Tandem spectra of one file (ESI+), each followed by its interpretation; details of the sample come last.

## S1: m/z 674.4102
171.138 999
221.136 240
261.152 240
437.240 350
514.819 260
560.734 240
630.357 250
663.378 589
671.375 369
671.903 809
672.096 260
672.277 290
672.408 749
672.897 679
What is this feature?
Tentative composition C34H60NO12+. Retention 289 s.

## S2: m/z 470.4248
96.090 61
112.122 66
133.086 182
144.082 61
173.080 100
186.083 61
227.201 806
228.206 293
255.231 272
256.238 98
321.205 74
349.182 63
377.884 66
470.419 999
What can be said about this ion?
Tentative composition C28H56NO4+. Retention 368 s.
Peak formulas, by exact mass: 470.419: precursor; 255.231: C16H31O2+; 173.080: C8H13O4+; 144.082: C10H10N+

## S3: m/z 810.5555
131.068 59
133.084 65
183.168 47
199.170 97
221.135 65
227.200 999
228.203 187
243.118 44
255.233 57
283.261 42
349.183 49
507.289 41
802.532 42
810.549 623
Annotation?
Tentative composition C39H81NNaO14+. Another ion of the same compound would help confirm this. Retention 490 s.
Peak formulas, by exact mass: 810.549: precursor; 283.261: C18H35O2+; 255.233: C16H31O2+; 221.135: C10H21O5+; 199.170: C12H23O2+; 131.068: C6H11O3+

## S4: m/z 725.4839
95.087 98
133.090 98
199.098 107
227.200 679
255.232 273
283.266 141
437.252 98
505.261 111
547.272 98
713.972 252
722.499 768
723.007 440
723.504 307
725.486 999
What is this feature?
Tentative composition C40H69O11+. Retention 498 s.

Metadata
Organism: Homo sapiens
Instrument: maXis
Material: skin swab
Title: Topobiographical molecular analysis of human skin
